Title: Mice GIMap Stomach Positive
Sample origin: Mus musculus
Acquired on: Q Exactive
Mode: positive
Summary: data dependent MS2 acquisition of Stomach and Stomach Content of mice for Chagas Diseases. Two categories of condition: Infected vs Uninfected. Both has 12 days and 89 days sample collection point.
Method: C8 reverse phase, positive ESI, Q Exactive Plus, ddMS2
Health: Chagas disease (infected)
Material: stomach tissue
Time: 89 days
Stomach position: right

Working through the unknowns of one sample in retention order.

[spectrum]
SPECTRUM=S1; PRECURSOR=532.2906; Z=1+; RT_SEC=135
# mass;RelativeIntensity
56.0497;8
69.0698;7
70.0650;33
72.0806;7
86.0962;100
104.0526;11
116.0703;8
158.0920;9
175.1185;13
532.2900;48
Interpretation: Tentative composition C22H42N7O6S+. (p = 0.73).
Fragment ions: 56.0497: C3H6N+; 69.0698: C5H9+; 70.0650: C4H8N+; 72.0806: C4H10N+; 86.0962: C5H12N+; 104.0526: C4H10NS+; 116.0703: C5H10NO2+; 158.0920: C6H12N3O2+; 175.1185: C6H15N4O2+; 532.2900: precursor

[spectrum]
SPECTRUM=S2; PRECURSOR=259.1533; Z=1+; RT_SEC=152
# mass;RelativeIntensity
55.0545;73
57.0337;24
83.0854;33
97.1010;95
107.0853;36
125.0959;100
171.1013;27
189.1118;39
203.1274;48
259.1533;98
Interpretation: Mass differences fit C6H10O5 to 97.1010. Low-mass fragments fit 171.1013 C9H15O3+, 125.0959 C8H13O+, 107.0853 C8H11+, 97.1010 C7H13+, 83.0854 C6H11+, 57.0337 C3H5O+, 55.0545 C4H7+.

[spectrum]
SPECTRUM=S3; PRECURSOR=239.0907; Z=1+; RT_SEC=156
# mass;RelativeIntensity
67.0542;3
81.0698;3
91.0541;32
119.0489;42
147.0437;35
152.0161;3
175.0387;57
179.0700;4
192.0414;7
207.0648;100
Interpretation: Likely Methyl sinapate, COC(=O)C=Cc1cc(OC)c(O)c(OC)c1 (C12H14O5, [M+H]+). Class: Cinnamic acids and derivatives. (p = 0.73).
Fragment ions: 91.0541: C7H7+ benzyl/tropylium; 119.0489: C8H7O+; 147.0437: C9H7O2+ coumaroyl acylium; 175.0387: C10H7O3+ (C2H8O2 lost); 207.0648: C11H11O4+ (CH4O lost)
Chance of each structure for C12H14O5 [M+H]+: Methyl sinapate, COC(=O)C=Cc1cc(OC)c(O)c(OC)c1 73%; methyl 5-hydroxy-4-methoxy-2-(1-methoxyethenyl)benzoate, C=C(OC)c1cc(OC)c(O)cc1C(=O)OC 7%; none of these 20%

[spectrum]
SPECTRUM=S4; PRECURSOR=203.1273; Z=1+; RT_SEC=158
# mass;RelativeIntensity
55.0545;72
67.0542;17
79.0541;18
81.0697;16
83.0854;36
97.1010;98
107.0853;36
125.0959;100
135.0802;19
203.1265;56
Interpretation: Low-mass fragments fit 125.0959 C8H13O+, 97.1010 C7H13+, 83.0854 C6H11+, 81.0697 C6H9+, 67.0542 C5H7+, 55.0545 C4H7+.

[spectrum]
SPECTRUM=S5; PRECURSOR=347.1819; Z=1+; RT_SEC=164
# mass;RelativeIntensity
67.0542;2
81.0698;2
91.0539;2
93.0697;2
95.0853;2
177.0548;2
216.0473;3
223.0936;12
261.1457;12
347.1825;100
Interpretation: Tentative composition C18H28NaO5+. (p = 0.69).
Fragment ions: 67.0542: C5H7+; 81.0698: C6H9+; 91.0539: C7H7+; 93.0697: C7H9+; 95.0853: C7H11+; 177.0548: C10H9O3+; 223.0936: C10H16NaO4+; 261.1457: C14H22NaO3+ (C4H6O2 lost); 347.1825: precursor

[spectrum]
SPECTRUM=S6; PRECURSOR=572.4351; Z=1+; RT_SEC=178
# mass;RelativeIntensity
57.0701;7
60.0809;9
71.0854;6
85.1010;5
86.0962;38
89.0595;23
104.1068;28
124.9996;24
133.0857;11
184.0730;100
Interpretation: Low-mass fragments fit 133.0857 C6H13O3+, 104.1068 C5H14NO+, 89.0595 C4H9O2+, 86.0962 C5H12N+, 85.1010 C6H13+, 71.0854 C5H11+, 60.0809 C3H10N+, 57.0701 C4H9+.

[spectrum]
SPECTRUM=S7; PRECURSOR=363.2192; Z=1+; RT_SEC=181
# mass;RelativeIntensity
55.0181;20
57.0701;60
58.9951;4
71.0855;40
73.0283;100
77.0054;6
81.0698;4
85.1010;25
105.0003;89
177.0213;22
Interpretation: Tentative composition C18H35O5S+. (p = 0.80).
Fragment ions: 55.0181: C3H3O+; 57.0701: C4H9+; 58.9951: C2H3S+; 71.0855: C5H11+; 73.0283: C3H5O2+; 77.0054: C2H5OS+; 81.0698: C6H9+; 85.1010: C6H13+; 105.0003: C3H5O2S+; 177.0213: C6H9O4S+
Chance of each structure for C18H34O5S [M+H]+: CCCCCCCCCCCCOC(=O)CCS(=O)CCC(=O)O (in silico) 17%; none of these 83%

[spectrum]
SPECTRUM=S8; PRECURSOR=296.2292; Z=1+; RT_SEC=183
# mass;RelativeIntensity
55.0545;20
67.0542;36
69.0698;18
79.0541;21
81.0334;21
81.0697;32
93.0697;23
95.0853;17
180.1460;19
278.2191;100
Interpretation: Composition C18H31O3+; not identified further. What was isolated is the M+1 isotope of that ion. (p = 0.98)

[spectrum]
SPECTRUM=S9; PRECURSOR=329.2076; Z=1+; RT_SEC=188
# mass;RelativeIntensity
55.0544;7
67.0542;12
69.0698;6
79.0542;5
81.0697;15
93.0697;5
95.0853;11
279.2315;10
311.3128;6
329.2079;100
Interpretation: Tentative composition C19H30NaO3+. (p = 0.59).
Fragment ions: 55.0544: C4H7+; 67.0542: C5H7+; 69.0698: C5H9+; 79.0542: C6H7+; 81.0697: C6H9+; 93.0697: C7H9+; 95.0853: C7H11+; 329.2079: precursor

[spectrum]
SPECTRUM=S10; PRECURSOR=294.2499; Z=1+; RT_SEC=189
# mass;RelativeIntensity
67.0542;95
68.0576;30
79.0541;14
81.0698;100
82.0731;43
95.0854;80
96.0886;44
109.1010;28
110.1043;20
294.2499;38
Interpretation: A weak lead: FA 18:3 methyl ester, C19H32O2, [M+H]+. What was isolated is the M+1 isotope of that ion. (p = 0.52)

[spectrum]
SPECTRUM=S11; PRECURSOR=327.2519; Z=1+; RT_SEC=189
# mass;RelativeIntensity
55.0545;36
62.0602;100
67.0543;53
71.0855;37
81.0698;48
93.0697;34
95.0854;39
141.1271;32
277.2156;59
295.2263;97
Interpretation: Ion C19H35O4+, likely [M+H]+ of C19H34O4; structure open. (p = 0.83).
Fragment ions: 55.0545: C4H7+; 67.0543: C5H7+; 71.0855: C5H11+; 81.0698: C6H9+; 93.0697: C7H9+; 95.0854: C7H11+; 141.1271: C9H17O+; 277.2156: C18H29O2+ (CH6O2 lost); 295.2263: C18H31O3+ (CH4O lost)

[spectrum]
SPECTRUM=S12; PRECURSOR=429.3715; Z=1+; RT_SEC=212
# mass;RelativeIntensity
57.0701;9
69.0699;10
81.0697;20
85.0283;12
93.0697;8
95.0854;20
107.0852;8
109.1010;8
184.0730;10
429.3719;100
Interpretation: Low-mass fragments fit 109.1010 C8H13+, 107.0852 C8H11+, 95.0854 C7H11+, 93.0697 C7H9+, 85.0283 C4H5O2+, 81.0697 C6H9+, 69.0699 C5H9+, 57.0701 C4H9+.

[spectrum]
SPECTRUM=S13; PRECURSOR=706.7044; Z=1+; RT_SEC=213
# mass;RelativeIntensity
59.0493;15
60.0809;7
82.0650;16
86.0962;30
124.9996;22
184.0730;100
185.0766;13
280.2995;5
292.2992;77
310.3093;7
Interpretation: Low-mass fragments fit 86.0962 C5H12N+, 82.0650 C5H8N+, 60.0809 C3H10N+, 59.0493 C3H7O+.

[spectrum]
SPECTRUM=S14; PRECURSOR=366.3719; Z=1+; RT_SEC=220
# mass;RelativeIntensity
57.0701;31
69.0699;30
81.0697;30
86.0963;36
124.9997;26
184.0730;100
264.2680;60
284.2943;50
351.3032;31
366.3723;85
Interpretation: Low-mass fragments fit 86.0963 C5H12N+, 81.0697 C6H9+, 69.0699 C5H9+, 57.0701 C4H9+.

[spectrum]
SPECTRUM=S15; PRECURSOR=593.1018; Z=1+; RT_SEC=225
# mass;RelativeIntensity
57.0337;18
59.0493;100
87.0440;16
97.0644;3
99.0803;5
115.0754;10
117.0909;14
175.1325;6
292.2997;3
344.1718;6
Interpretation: Ranked ion formulas (unconfirmed): C28H21N2O13+, score 0.12. Low-mass fragments fit 117.0909 C6H13O2+, 115.0754 C6H11O2+, 99.0803 C6H11O+, 87.0440 C4H7O2+, 59.0493 C3H7O+, 57.0337 C3H5O+.
